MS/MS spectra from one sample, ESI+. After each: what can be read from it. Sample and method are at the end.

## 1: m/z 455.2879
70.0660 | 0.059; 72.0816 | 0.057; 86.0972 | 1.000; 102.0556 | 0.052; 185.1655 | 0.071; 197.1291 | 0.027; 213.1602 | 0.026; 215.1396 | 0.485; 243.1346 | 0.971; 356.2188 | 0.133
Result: C22H39N4O6+; most likely C22H38N4O6 as [M+H]+. No structure assigned. Class: Carboxylic acids and derivatives. RT 8.3 min.
Assigned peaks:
  m/z 70.0660 C4H8N+
  m/z 72.0816 C4H10N+
  m/z 86.0972 C5H12N+
  m/z 102.0556 C4H8NO2+
  m/z 185.1655 C10H21N2O+
  m/z 215.1396 C10H19N2O3+
  m/z 243.1346 C11H19N2O4+
  m/z 356.2188 C17H30N3O5+
Ranked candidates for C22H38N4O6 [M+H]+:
  CCC(C)C1NC(=O)C(CCC(=O)O)NC(=O)C(C(C)CC)NC(=O)C(C(C)C)NC1=O (in silico) (0.05)
  CCC(C)C1NC(=O)C(CCC(=O)O)NC(=O)C(C(C)C)NC(=O)C(C(C)CC)NC1=O (in silico) (0.03)
  CCC(C)C1NC(=O)C(CCC(=O)O)NC(=O)C(CC(C)C)NC(=O)C(C(C)C)NC1=O (in silico) (0.03)
  not listed (0.89)

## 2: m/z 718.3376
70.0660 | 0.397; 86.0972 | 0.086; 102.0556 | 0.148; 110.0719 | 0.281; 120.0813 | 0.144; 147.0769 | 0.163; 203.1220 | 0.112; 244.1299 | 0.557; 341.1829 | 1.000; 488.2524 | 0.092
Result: Low-mass fragments fit 147.0769 C5H11N2O3+, 120.0813 C8H10N+, 110.0719 C5H8N3+, 102.0556 C4H8NO2+. RT 8.2 min.

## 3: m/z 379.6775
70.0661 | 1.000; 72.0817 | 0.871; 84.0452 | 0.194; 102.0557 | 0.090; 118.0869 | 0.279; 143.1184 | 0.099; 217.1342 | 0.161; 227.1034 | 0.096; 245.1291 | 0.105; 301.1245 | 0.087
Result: Low-mass fragments fit 143.1184 C7H15N2O+, 118.0869 C5H12NO2+, 102.0557 C4H8NO2+. RT 8.4 min.

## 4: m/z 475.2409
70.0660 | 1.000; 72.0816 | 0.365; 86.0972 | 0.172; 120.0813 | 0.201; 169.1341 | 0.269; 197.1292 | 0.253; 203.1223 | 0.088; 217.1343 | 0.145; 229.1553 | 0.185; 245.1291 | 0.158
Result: Low-mass fragments fit 169.1341 C9H17N2O+, 120.0813 C8H10N+, 86.0972 C5H12N+. RT 8.8 min.

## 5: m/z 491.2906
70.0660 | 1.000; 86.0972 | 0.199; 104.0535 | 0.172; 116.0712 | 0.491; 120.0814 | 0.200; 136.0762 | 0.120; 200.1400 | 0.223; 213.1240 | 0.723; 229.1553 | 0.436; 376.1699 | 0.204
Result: Low-mass fragments fit 136.0762 C8H10NO+, 120.0814 C8H10N+, 116.0712 C5H10NO2+, 86.0972 C5H12N+. RT 8.6 min.

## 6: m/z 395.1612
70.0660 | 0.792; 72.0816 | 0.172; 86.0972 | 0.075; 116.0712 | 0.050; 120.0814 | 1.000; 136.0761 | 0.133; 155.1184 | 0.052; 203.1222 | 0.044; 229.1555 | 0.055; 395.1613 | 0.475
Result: Tentative composition C22H23N2O5+. RT 8.8 min.
Assigned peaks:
  m/z 70.0660 C4H8N+
  m/z 72.0816 C4H10N+
  m/z 86.0972 C5H12N+
  m/z 116.0712 C5H10NO2+
  m/z 120.0814 C8H10N+
  m/z 136.0761 C8H10NO+
  m/z 155.1184 C8H15N2O+
  m/z 395.1613 C22H23N2O5+ precursor

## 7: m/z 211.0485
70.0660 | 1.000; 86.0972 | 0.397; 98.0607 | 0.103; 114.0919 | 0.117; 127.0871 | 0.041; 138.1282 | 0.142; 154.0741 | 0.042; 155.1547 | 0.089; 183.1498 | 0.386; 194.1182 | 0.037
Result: Low-mass fragments fit 98.0607 C5H8NO+. RT 8.2 min.

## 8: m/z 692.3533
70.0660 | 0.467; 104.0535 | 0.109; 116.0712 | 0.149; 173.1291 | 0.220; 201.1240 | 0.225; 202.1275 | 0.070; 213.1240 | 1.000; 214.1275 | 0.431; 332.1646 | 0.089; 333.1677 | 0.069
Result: The ion is C33H51N6O8S+. Class: Polypeptides. What was isolated is the M+1 isotope of that ion. RT 9.2 min.

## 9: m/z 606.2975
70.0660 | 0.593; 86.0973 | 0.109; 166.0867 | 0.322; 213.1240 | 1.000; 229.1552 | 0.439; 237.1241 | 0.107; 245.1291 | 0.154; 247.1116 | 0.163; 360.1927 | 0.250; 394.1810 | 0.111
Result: C29H44N5O7S+; most likely C29H43N5O7S as [M+H]+. No structure assigned. RT 9.1 min.
Assigned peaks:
  m/z 70.0660 C4H8N+
  m/z 86.0973 C5H12N+
  m/z 166.0867 C9H12NO2+
  m/z 213.1240 C10H17N2O3+
  m/z 229.1552 C11H21N2O3+
  m/z 237.1241 C12H17N2O3+
  m/z 245.1291 C14H17N2O2+
  m/z 247.1116 C10H19N2O3S+

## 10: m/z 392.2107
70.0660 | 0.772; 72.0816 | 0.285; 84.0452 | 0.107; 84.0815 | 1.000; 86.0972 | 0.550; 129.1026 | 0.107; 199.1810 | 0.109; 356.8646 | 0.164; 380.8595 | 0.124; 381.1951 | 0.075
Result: Low-mass fragments fit 129.1026 C6H13N2O+, 86.0972 C5H12N+, 84.0815 C5H10N+, 84.0452 C4H6NO+. RT 9.0 min.

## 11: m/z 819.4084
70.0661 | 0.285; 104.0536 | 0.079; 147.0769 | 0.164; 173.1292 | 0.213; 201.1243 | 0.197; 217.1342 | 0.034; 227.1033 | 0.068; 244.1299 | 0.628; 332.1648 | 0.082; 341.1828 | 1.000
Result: Tentative composition C38H59N8O10S+. RT 8.0 min.
Assigned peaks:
  m/z 70.0661 C4H8N+
  m/z 104.0536 C4H10NS+
  m/z 147.0769 C5H11N2O3+
  m/z 173.1292 C8H17N2O2+
  m/z 201.1243 C9H17N2O3+
  m/z 244.1299 C10H18N3O4+

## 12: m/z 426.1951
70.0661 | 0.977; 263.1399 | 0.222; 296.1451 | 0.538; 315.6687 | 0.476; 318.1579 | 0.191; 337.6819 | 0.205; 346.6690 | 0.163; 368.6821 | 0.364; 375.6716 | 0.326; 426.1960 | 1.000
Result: No annotation. RT 7.9 min.

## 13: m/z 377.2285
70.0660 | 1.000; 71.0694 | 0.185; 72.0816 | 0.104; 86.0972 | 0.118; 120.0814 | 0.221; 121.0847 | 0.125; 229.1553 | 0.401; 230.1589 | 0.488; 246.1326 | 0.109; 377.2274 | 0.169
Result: Low-mass fragments fit 120.0814 C8H10N+, 86.0972 C5H12N+. RT 7.9 min.

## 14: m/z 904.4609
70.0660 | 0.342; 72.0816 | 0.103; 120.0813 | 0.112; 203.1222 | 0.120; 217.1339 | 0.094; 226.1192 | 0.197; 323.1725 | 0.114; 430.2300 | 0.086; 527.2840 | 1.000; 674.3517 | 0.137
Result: C42H66N9O11S+; most likely C42H65N9O11S as [M+H]+. No structure assigned. RT 8.5 min.
Assigned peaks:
  m/z 70.0660 C4H8N+
  m/z 72.0816 C4H10N+
  m/z 120.0813 C8H10N+
  m/z 203.1222 C9H19N2OS+
  m/z 217.1339 C13H17N2O+
  m/z 323.1725 C15H23N4O4+
Ranked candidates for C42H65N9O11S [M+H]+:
  CSCCC(NC(=O)C(N)C(C)C)C(=O)NC(Cc1ccccc1)C(=O)N1CCCC1C(=O)N1CCCC1C(=O)NC(CCC(N)=O)C(=O)NC(CO)C(=O)NC(C(=O)O)C(C)C (in silico) (0.10)
  CSCCC(N)C(=O)NC(C(=O)NC(Cc1ccccc1)C(=O)N1CCCC1C(=O)N1CCCC1C(=O)NC(CCC(N)=O)C(=O)NC(CO)C(=O)NC(C(=O)O)C(C)C)C(C)C (in silico) (0.03)
  not listed (0.87)

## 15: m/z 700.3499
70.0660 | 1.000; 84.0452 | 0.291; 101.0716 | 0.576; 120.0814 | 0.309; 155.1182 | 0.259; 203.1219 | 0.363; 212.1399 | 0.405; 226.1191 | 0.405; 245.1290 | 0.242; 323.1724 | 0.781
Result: Low-mass fragments fit 155.1182 C8H15N2O+, 120.0814 C8H10N+, 101.0716 C4H9N2O+. RT 9.0 min.

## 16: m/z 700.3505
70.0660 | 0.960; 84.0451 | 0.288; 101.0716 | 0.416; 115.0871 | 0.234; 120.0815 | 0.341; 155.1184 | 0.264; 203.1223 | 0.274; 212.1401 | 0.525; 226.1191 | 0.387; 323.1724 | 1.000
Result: Low-mass fragments fit 155.1184 C8H15N2O+, 120.0815 C8H10N+, 115.0871 C5H11N2O+, 101.0716 C4H9N2O+, 84.0451 C4H6NO+. RT 8.7 min.

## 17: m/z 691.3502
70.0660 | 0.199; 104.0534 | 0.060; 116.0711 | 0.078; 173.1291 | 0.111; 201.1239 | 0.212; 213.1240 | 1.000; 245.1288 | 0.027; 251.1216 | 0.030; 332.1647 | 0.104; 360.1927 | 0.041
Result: Tentative composition C33H51N6O8S+. Class: Polypeptides. RT 8.1 min.
Assigned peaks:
  m/z 70.0660 C4H8N+
  m/z 104.0534 C4H10NS+
  m/z 116.0711 C5H10NO2+
  m/z 173.1291 C8H17N2O2+
  m/z 201.1239 C9H17N2O3+
  m/z 213.1240 C10H17N2O3+
  m/z 332.1647 C14H26N3O4S+

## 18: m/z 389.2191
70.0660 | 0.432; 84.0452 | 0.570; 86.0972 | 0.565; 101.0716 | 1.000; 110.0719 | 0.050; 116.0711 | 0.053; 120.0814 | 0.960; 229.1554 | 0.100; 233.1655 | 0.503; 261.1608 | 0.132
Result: C20H29N4O4+; most likely C20H28N4O4 as [M+H]+. No structure assigned. RT 8.6 min.
Assigned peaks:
  m/z 70.0660 C4H8N+
  m/z 84.0452 C4H6NO+
  m/z 86.0972 C5H12N+
  m/z 101.0716 C4H9N2O+
  m/z 110.0719 C5H8N3+
  m/z 116.0711 C5H10NO2+
  m/z 120.0814 C8H10N+
  m/z 229.1554 C11H21N2O3+
  m/z 233.1655 C14H21N2O+
  m/z 261.1608 C15H21N2O2+

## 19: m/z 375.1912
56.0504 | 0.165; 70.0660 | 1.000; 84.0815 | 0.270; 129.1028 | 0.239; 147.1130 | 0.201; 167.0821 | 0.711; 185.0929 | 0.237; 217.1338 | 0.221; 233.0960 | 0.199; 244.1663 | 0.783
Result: Low-mass fragments fit 167.0821 C8H11N2O2+, 147.1130 C6H15N2O2+, 129.1028 C6H13N2O+, 84.0815 C5H10N+. RT 8.5 min.

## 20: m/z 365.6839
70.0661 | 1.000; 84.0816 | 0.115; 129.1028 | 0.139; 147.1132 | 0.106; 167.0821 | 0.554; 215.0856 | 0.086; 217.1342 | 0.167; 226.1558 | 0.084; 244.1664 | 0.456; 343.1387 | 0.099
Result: Low-mass fragments fit 147.1132 C6H15N2O2+, 129.1028 C6H13N2O+. RT 8.7 min.

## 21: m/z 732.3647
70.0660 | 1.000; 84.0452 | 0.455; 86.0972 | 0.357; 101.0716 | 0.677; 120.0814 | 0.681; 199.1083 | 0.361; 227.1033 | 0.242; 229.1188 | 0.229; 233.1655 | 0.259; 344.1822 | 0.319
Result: Low-mass fragments fit 120.0814 C8H10N+, 101.0716 C4H9N2O+, 86.0972 C5H12N+, 84.0452 C4H6NO+. RT 8.6 min.

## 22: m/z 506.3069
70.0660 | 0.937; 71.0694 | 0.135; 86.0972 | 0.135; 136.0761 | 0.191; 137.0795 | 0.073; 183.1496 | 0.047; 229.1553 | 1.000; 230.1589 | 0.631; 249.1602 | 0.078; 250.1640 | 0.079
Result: Tentatively CCC(C)C(NC(=O)C1CCCN1C(=O)C(NC(=O)C(N)Cc1ccc(O)cc1)C(C)CC)C(=O)O or a related isomer (C26H40N4O6, [M+H]+). What was isolated is the M+1 isotope of that ion. RT 8.5 min.

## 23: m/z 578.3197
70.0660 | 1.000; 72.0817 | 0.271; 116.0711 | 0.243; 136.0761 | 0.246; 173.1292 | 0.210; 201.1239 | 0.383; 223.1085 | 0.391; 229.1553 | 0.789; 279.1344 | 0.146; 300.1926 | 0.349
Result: Tentative composition C28H44N5O8+. This ion alone may not settle the call. RT 8.3 min.
Assigned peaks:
  m/z 70.0660 C4H8N+
  m/z 72.0817 C4H10N+
  m/z 116.0711 C5H10NO2+
  m/z 136.0761 C8H10NO+
  m/z 173.1292 C8H17N2O2+
  m/z 201.1239 C9H17N2O3+
  m/z 223.1085 C11H15N2O3+
  m/z 229.1553 C11H21N2O3+
  m/z 279.1344 C14H19N2O4+
  m/z 300.1926 C14H26N3O4+

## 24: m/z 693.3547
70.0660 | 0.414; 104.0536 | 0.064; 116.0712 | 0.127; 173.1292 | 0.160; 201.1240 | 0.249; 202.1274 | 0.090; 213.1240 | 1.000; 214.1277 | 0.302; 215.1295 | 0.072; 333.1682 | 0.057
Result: Low-mass fragments fit 173.1292 C8H17N2O2+, 116.0712 C5H10NO2+. RT 8.8 min.

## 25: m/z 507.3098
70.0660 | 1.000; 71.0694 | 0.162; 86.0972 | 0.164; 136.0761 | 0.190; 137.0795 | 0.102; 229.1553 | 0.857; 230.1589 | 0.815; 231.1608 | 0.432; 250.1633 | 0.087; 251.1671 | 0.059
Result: Low-mass fragments fit 136.0761 C8H10NO+, 86.0972 C5H12N+. RT 8.5 min.

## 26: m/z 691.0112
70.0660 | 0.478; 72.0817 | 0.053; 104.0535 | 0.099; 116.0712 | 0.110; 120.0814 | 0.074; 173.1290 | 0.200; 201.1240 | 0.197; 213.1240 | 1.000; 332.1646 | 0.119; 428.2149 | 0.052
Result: Low-mass fragments fit 173.1290 C8H17N2O2+, 120.0814 C8H10N+, 116.0712 C5H10NO2+. RT 9.1 min.

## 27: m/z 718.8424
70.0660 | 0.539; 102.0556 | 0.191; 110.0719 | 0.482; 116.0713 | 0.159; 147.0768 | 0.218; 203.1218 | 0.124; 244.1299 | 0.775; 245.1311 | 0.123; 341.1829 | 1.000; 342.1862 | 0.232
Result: Low-mass fragments fit 147.0768 C5H11N2O3+, 116.0713 C5H10NO2+, 110.0719 C5H8N3+, 102.0556 C4H8NO2+. RT 8.2 min.

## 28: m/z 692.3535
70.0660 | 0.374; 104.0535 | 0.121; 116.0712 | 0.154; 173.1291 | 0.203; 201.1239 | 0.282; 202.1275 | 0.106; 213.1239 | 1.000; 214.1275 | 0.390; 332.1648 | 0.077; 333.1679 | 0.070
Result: The ion is C33H51N6O8S+. Class: Polypeptides. What was isolated is the M+1 isotope of that ion. RT 8.8 min.

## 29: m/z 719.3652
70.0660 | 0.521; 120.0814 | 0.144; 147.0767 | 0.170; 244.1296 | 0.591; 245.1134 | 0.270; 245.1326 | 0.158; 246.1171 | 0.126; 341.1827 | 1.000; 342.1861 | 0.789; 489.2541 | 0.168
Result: C34H52N7O8S+; most likely C34H51N7O8S as [M+H]+. No structure assigned. Class: Polypeptides. What was isolated is the M+1 isotope of that ion. RT 8.1 min.

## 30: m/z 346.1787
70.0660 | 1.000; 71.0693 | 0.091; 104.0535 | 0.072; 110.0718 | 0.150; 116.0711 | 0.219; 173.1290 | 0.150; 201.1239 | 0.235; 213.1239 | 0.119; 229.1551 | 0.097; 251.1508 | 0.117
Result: Low-mass fragments fit 173.1290 C8H17N2O2+, 116.0711 C5H10NO2+, 110.0718 C5H8N3+. RT 9.2 min.

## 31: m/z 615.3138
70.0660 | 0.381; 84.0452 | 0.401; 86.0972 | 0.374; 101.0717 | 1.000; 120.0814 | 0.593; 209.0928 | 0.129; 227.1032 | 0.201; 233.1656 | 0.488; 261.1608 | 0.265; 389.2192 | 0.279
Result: Low-mass fragments fit 120.0814 C8H10N+, 101.0717 C4H9N2O+, 86.0972 C5H12N+. RT 8.6 min.

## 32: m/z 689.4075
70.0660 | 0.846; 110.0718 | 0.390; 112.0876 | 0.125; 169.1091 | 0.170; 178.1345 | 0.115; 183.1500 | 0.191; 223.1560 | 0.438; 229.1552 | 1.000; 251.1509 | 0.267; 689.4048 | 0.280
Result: Low-mass fragments fit 169.1091 C7H13N4O+, 112.0876 C5H10N3+, 110.0718 C5H8N3+. RT 8.5 min.

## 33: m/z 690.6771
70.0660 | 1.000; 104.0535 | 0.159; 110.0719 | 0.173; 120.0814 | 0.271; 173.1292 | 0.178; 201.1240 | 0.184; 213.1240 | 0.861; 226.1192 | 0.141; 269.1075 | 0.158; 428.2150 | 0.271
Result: Low-mass fragments fit 173.1292 C8H17N2O2+, 120.0814 C8H10N+, 110.0719 C5H8N3+. RT 9.1 min.

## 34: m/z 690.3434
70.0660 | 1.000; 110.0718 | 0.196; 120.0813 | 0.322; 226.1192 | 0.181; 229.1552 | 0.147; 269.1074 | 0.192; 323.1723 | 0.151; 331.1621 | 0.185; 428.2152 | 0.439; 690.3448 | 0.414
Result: Low-mass fragments fit 120.0813 C8H10N+, 110.0718 C5H8N3+. RT 9.1 min.

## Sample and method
Species: Rahnella aquatilis
Acquired on: Q Exactive
Preparation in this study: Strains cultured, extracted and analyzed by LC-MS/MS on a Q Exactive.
This injection: strain: DSM 4594
Dataset: Tiny Earth JGI strains Batch 1
Repository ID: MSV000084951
